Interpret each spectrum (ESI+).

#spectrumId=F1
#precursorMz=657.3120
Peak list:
85.029 <5> [C4H5O2+]
93.069 <7> [C7H9+]
105.069 <6> [C8H9+]
121.066 <5> [C8H9O+]
121.102 <22> [C9H13+]
123.081 <10> [C8H11O+]
125.059 <20> [C7H9O2+]
129.051 <9>
133.061 <6>
151.075 <70> [C9H11O2+]
152.074 <6>
161.132 <28> [C12H17+]
169.086 <87> [C9H13O3+]
170.091 <7>
179.143 <7> [C12H19O+]
189.127 <19> [C13H17O+]
207.137 <58> [C13H19O2+]
208.138 <12>
223.095 <6> [C12H15O4+]
225.149 <100> [C13H21O3+]
226.150 <5>
272.065 <3>
273.097 <5> [C12H17O7+]
325.141 <3>
332.015 <4>
332.051 <10>
333.057 <4>
337.099 <3>
345.036 <4>
347.076 <90> [C17H15O8+]
348.075 <8>
349.089 <6>
393.226 <8> [C22H33O6+]
459.218 <4>
509.132 <19>
655.213 <3>
Call: Best ion formula, uncertain: C32H49O14+. RT = 2.7 min

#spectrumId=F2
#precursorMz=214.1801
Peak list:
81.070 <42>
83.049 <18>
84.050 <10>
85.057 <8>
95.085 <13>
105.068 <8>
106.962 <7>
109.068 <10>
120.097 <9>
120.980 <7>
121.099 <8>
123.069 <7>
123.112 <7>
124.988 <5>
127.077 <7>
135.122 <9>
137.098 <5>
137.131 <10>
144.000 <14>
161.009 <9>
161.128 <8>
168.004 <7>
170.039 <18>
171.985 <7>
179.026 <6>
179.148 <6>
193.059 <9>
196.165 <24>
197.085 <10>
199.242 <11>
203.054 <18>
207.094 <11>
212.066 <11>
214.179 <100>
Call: The ion is C12H24NO2+. RT = 2.8 min

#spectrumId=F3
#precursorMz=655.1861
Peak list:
97.030 <7>
147.063 <7>
161.029 <7>
197.016 <7>
297.232 <8>
303.087 <47> [C16H15O6+]
304.092 <14>
325.122 <10> [C23H17O2+]
332.063 <17>
337.104 <9> [C20H17O5+]
347.075 <100> [C17H15O8+]
348.085 <24>
349.087 <8>
365.055 <13> [C9H17O15+]
387.070 <8> [C19H15O9+]
401.095 <8> [C13H21O14+]
403.090 <7> [C16H19O12+]
405.074 <15>
413.084 <8> [C21H17O9+]
414.080 <8>
417.074 <11>
419.091 <10>
431.099 <13>
443.093 <8> [C22H19O10+]
457.088 <21>
465.142 <7>
466.143 <7>
487.172 <10>
489.092 <16>
491.109 <8>
493.112 <9> [C26H21O10+]
509.119 <15>
599.797 <7>
652.166 <21>
653.141 <8>
653.182 <7>
Call: Best ion formula, uncertain: C29H35O17+. Likely class: Flavonoids. RT = 2.8 min

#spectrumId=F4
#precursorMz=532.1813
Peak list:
119.084 <10> [C9H11+]
147.079 <12> [C10H11O+]
154.011 <10>
155.065 <15>
166.091 <15>
167.072 <39>
182.999 <11>
200.123 <12>
201.055 <40> [C12H9O3+]
202.064 <14> [C15H8N+]
207.065 <26> [C11H11O4+]
213.049 <28>
215.118 <11>
219.058 <13>
258.113 <10> [C15H16NO3+]
281.085 <10> [C10H17O9+]
291.129 <10>
303.072 <12> [C12H15O9+]
317.082 <10>
320.060 <20> [C11H14NO10+]
334.960 <10>
335.094 <49>
336.098 <12>
353.241 <10>
355.118 <45> [C20H19O6+]
367.119 <75>
368.120 <19> [C13H22NO11+]
369.097 <10> [C20H17O7+]
385.132 <100>
386.134 <22>
430.147 <15> [C22H24NO8+]
441.181 <10>
489.164 <10>
509.146 <11>
530.179 <13>
532.184 <22>
Call: Best ion formula, uncertain: C26H30NO11+. RT = 2.9 min

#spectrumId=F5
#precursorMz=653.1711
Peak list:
121.100 <20> [C9H13+]
127.038 <15> [C6H7O3+]
145.048 <17> [C6H9O4+]
149.099 <9>
165.077 <9> [C6H13O5+]
175.032 <7>
191.042 <9>
207.069 <9>
208.982 <6>
211.155 <7>
237.109 <7>
247.132 <6> [C15H19O3+]
274.095 <10>
282.041 <7>
289.178 <7> [C18H25O3+]
307.101 <6> [C12H19O9+]
311.153 <17>
332.058 <12>
337.107 <18> [C20H17O5+]
347.075 <100> [C17H15O8+]
347.358 <8>
348.077 <32>
349.079 <8>
431.072 <6>
456.117 <7>
465.137 <7> [C22H25O11+]
474.241 <8>
498.181 <8>
520.613 <7>
524.176 <7>
597.327 <7>
598.671 <6>
641.223 <11>
650.219 <9>
650.280 <17>
653.166 <14> [precursor]
Call: Best ion formula, uncertain: C29H33O17+. RT = 3.1 min

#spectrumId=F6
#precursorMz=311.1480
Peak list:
79.053 <19> [C6H7+]
83.053 <10>
93.069 <27> [C7H9+]
93.083 <12>
97.029 <22> [C5H5O2+]
99.044 <12> [C5H7O2+]
105.071 <20> [C8H9+]
106.084 <11>
107.086 <18> [C8H11+]
119.084 <17> [C9H11+]
121.100 <87> [C9H13+]
130.036 <11>
131.087 <9>
133.101 <17> [C10H13+]
149.098 <100>
150.096 <17>
159.031 <9>
159.115 <17>
167.107 <70> [C10H15O2+]
179.021 <10>
191.022 <9>
222.082 <10>
237.033 <11>
243.115 <9>
248.027 <12>
262.062 <10>
270.098 <18>
279.133 <13>
280.098 <10>
281.051 <10>
281.094 <12>
282.024 <9>
285.139 <10>
293.133 <30>
300.139 <9>
311.147 <86> [precursor]
Call: Ion C16H23O6+, likely [M+H]+ of C16H22O6; structure open. RT = 3.2 min

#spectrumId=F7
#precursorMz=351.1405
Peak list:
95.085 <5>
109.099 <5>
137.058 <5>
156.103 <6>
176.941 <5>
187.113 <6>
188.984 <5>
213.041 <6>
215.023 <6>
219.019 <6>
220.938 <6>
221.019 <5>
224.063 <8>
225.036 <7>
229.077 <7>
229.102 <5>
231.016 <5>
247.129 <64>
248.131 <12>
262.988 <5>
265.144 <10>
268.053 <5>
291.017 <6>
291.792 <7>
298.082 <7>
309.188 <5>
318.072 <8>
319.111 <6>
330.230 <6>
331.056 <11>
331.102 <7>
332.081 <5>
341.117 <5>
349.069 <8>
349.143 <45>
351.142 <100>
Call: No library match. No confident formula. By mass alone: 156.103 C8H14NO2+, 95.085 C7H11+. RT = 3.2 min

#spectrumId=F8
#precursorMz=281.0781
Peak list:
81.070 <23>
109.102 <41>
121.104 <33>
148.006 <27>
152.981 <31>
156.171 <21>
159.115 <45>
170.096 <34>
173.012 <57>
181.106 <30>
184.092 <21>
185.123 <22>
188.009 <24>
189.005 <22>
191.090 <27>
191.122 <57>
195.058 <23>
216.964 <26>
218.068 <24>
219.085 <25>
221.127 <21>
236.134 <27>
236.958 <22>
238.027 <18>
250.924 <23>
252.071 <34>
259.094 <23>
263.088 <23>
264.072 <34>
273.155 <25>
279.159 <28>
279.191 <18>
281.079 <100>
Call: The ion is C15H14NaO4+. Another ion of the same compound would help confirm this. Some main peaks are unassigned, so the spectrum may be mixed. RT = 3.3 min

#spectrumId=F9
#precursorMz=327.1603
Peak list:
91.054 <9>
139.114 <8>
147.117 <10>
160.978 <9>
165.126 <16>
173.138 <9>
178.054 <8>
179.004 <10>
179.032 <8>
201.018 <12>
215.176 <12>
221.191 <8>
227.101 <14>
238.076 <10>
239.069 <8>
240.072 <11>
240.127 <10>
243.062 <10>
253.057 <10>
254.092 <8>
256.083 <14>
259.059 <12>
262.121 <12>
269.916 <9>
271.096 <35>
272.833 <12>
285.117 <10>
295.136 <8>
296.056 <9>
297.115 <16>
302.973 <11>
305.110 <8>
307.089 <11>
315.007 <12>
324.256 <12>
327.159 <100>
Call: The ion is C20H23O4+. This scan alone may not settle the call. RT = 3.3 min

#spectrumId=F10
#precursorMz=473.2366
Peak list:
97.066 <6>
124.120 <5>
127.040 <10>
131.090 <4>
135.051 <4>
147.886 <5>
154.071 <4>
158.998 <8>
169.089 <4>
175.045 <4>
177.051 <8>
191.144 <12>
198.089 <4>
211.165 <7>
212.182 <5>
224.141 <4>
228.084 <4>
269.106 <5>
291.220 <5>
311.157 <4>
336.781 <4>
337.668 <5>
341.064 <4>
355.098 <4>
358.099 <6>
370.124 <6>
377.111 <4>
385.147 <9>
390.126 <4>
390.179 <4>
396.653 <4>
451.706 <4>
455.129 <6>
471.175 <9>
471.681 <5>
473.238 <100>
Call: Best ion formula, uncertain: C21H38NaO10+. Another ion of the same compound would help confirm this. RT = 3.4 min

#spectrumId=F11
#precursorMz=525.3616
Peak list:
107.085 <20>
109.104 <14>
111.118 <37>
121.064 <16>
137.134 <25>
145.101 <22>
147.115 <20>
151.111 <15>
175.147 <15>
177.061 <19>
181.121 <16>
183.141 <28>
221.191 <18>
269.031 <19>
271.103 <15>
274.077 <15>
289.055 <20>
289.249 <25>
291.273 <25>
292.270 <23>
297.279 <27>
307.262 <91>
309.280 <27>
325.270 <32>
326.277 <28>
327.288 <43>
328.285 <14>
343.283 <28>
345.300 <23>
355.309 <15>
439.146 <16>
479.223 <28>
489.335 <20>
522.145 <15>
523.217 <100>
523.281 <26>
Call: Best ion formula, uncertain: C26H53O10+. This scan alone may not settle the call. Some main peaks are unassigned, so the spectrum may be mixed. RT = 3.4 min

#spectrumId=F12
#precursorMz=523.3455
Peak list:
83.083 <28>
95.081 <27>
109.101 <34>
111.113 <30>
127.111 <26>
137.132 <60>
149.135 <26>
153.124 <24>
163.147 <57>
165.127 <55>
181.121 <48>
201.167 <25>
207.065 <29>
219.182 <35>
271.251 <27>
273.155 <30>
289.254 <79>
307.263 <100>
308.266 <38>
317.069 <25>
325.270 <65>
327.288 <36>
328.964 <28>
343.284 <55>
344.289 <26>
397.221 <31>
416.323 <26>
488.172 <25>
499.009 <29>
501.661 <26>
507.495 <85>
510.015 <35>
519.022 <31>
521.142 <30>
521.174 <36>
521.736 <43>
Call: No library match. No confident formula. Neutral losses: C6H12O6 to 343.284. By mass alone: 109.101 C8H13+. RT = 3.4 min

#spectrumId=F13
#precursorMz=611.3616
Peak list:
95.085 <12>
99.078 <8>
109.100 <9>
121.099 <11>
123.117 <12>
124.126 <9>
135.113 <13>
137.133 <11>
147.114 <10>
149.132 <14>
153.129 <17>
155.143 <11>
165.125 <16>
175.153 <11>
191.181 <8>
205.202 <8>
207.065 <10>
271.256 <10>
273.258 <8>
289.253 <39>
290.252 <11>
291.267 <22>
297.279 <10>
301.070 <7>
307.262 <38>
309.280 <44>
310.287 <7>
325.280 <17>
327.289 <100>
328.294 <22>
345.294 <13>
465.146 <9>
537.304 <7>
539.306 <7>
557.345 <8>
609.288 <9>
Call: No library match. No confident formula. By mass alone: 137.133 C10H17+, 123.117 C9H15+, 95.085 C7H11+. RT = 3.5 min

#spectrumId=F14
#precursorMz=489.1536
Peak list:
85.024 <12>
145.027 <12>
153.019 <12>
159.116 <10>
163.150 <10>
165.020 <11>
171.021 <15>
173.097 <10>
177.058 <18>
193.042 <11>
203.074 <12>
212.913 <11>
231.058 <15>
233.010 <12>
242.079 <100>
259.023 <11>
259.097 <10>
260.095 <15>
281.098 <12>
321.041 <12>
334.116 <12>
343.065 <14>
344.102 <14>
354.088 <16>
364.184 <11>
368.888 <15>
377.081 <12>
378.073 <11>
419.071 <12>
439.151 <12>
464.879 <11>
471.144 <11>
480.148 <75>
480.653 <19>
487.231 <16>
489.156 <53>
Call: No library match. No confident formula. Neutral losses: H2O to 471.144. By mass alone: 159.116 C12H15+. RT = 3.6 min

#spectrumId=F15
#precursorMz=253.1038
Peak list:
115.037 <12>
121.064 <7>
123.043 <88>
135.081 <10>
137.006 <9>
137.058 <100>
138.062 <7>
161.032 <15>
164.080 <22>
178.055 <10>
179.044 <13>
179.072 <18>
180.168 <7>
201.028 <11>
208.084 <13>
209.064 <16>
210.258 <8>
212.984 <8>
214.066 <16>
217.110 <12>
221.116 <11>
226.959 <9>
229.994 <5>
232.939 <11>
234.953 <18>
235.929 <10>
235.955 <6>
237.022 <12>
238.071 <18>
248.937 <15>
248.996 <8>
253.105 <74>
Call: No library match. No confident formula. RT = 3.6 min

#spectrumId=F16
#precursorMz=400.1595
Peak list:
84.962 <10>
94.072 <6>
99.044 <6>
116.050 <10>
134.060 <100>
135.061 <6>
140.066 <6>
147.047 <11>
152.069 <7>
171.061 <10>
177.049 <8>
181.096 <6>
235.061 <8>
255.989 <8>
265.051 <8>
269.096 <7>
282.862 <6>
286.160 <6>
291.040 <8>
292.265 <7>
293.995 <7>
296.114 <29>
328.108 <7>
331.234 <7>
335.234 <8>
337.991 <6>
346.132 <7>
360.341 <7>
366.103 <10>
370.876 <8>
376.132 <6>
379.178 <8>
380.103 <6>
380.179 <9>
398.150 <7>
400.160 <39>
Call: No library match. No confident formula. By mass alone: 116.050 C8H6N+. RT = 3.7 min

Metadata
Organism or sample type: Citrus sinensis
Mass spectrometer: maXis 4G
Preparation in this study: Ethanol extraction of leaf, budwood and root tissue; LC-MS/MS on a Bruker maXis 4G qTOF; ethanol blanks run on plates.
Extract: ethanol
Genotype: rootstock Sour Orange
Disease rating: 1.5
Material: Leaf
Strain: Parson Brown scion
Health: Survivor
Setting: orchard grove
Dataset: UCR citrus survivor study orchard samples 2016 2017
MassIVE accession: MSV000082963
